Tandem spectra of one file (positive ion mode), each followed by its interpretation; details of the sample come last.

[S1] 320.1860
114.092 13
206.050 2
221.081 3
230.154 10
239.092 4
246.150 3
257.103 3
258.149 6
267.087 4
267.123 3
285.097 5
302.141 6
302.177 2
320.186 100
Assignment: Tentative composition C18H26NO4+. (p = 0.88). Retention 161 s.
Peak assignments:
- 320.186 C18H26NO4+ precursor
- 258.149 C16H20NO2+ loss of C2H6O2
- 246.150 C15H20NO2+ loss of C3H6O2
- 230.154 C15H20NO+ loss of C3H6O3
- 221.081 C12H13O4+ loss of C6H13N
- 114.092 C6H12NO+

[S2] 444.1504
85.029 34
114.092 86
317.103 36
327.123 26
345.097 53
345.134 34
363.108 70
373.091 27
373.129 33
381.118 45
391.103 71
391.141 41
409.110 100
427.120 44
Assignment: Composition C19H26NO11+; not identified further. (p = 1.00). Retention 165 s.
Peak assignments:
- 391.103 C19H19O9+ loss of 2 H2O + NH3
- 381.118 C18H21O9+ loss of CH5NO2
- 373.091 C19H17O8+ loss of H9NO3
- 363.108 C18H19O8+ loss of CH7NO3
- 345.097 C18H17O7+ loss of CH9NO4
- 317.103 C17H17O6+ loss of C2H9NO5
- 85.029 C4H5O2+

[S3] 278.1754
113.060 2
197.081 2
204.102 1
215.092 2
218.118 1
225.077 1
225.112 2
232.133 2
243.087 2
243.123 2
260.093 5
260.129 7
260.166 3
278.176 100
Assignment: Tentative composition C16H24NO3+. Retention 166 s.

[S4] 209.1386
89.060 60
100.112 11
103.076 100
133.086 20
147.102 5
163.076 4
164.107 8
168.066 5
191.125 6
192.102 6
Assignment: [M+H]+ of C9H20O5, probably COCCOCCOCCOCCO. Class: Organooxygen compounds. (p = 0.80). Retention 169 s.
Peak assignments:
- 147.102 C7H15O3+ loss of C2H6O2
- 133.086 C6H13O3+ loss of C3H8O2
- 103.076 C5H11O2+ loss of C4H10O3
- 89.060 C4H9O2+ loss of C5H12O3
Chance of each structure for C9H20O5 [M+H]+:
- 80% COCCOCCOCCOCCO
- 20% not listed

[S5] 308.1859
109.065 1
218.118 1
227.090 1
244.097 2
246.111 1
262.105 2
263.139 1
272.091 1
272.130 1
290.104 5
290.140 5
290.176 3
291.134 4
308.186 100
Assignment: Tentative composition C17H26NO4+. Retention 171 s.

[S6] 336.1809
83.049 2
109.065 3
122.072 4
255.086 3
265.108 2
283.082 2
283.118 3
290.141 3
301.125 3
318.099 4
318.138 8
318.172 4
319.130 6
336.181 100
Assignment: Tentative composition C18H26NO5+. Retention 174 s.

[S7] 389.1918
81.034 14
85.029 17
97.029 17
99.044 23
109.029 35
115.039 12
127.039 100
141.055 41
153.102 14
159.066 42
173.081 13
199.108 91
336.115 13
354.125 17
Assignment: Fragments with one fitting formula: 173.081 C8H13O4+, 159.066 C7H11O4+, 153.102 C8H13N2O+, 141.055 C7H9O3+, 127.039 C6H7O3+, 115.039 C5H7O3+, 109.029 C6H5O2+, 99.044 C5H7O2+, 97.029 C5H5O2+, 85.029 C4H5O2+, 81.034 C5H5O+. No formula scored well. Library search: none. Retention 174 s.

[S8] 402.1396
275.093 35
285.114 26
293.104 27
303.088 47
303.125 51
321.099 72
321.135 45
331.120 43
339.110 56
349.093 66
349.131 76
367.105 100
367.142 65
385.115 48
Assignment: Ion C17H24NO10+, likely [M+NH4]+ of C17H20O10; structure open. Retention 178 s.

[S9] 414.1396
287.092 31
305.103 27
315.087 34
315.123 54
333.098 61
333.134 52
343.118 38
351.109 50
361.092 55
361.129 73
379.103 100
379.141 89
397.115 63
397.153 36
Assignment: Ion C18H24NO10+, likely [M+NH4]+ of C18H20O10; structure open. (p = 0.90). Retention 179 s.
Peak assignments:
- 397.115 C18H21O10+ loss of NH3
- 379.103 C18H19O9+ loss of H2O + NH3
- 361.092 C18H17O8+ loss of 2 H2O + NH3
- 351.109 C17H19O8+ loss of CH5NO2
- 333.098 C17H17O7+ loss of CH7NO3
- 315.087 C17H15O6+ loss of CH9NO4
- 305.103 C16H17O6+ loss of C2H7NO4
- 287.092 C16H15O5+ loss of C2H9NO5

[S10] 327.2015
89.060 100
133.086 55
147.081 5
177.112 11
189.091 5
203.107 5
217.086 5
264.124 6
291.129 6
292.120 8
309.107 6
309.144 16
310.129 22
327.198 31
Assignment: [M+H]+ of C14H30O8; a weak lead is heptaethylene glycol, OCCOCCOCCOCCOCCOCCOCCO or something close to it. (p = 0.68). Retention 181 s.
Peak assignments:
- 327.198 C14H31O8+ precursor
- 177.112 C8H17O4+ loss of C6H14O4
- 147.081 C10H11O+ loss of C4H20O7
- 133.086 C6H13O3+ loss of C8H18O5
- 89.060 C4H9O2+
Chance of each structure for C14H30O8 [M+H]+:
- 14% heptaethylene glycol, OCCOCCOCCOCCOCCOCCOCCO
- 86% not listed

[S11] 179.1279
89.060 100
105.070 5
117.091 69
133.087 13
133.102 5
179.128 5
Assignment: [M+H]+ of C8H18O4; a weak lead is 2-[2-(2-Ethoxyethoxy)ethoxy]ethanol, CCOCCOCCOCCO or something close to it. Class: Organooxygen compounds. (p = 0.56). Retention 183 s.
Peak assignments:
- 179.128 C8H19O4+ precursor
- 133.087 C6H13O3+ loss of C2H6O
- 117.091 C6H13O2+ loss of C2H6O2
- 89.060 C4H9O2+ loss of C4H10O2
Chance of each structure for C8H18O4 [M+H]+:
- 28% 2-[2-(2-Ethoxyethoxy)ethoxy]ethanol, CCOCCOCCOCCO
- 72% not listed

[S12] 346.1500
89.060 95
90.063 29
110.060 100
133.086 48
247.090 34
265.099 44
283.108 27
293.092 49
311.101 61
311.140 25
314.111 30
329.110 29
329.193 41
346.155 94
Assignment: Fragments with one fitting formula: 133.086 C6H13O3+, 110.060 C6H8NO+, 89.060 C4H9O2+. Often a marker: 133.086 (polyethylene glycol unit), 89.060 (polyethylene glycol unit); isomers are possible. Ranked ion formulas (unconfirmed): C15H24NO8+ (score 0.17, explains 37%). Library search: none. Retention 185 s.

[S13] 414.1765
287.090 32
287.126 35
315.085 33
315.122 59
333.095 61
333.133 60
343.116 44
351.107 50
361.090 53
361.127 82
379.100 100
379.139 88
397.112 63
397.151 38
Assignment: Ion C19H28NO9+, likely [M+NH4]+ of C19H24O9; structure open. Retention 188 s.

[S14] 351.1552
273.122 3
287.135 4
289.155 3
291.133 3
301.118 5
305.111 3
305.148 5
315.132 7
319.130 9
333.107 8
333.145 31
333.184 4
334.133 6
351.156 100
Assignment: Tentative composition C17H23N2O6+. (p = 0.85). Retention 189 s.
Peak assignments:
- 351.156 C17H23N2O6+ precursor
- 333.145 C17H21N2O5+ loss of H2O
- 319.130 C16H19N2O5+ loss of CH4O
- 301.118 C16H17N2O4+ loss of CH6O2
- 289.155 C16H21N2O3+ loss of CH2O3

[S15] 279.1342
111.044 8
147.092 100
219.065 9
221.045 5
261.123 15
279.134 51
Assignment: [M+H]+ of C14H18N2O4; best candidate, uncertain: alpha-ribazole, Cc1cc2ncn(C3OC(CO)C(O)C3O)c2cc1C. (p = 0.67). Retention 191 s.
Peak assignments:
- 279.134 C14H19N2O4+ precursor
- 261.123 C14H17N2O3+ loss of H2O
- 219.065 C12H11O4+ loss of C2H8N2
- 147.092 C9H11N2+ loss of C5H8O4
- 111.044 C6H7O2+ loss of C8H12N2O2
Chance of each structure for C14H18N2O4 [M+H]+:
- 67% alpha-ribazole, Cc1cc2ncn(C3OC(CO)C(O)C3O)c2cc1C
- 33% not listed

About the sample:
Source given for the study: environmental samples
Instrument: Q Exactive
Study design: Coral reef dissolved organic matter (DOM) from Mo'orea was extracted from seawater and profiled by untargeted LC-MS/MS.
Setting: coral reef, Mo'orea
Method: Q Exactive LC-MS/MS, PPL extract
Material: seawater DOM (PPL extract)
Project: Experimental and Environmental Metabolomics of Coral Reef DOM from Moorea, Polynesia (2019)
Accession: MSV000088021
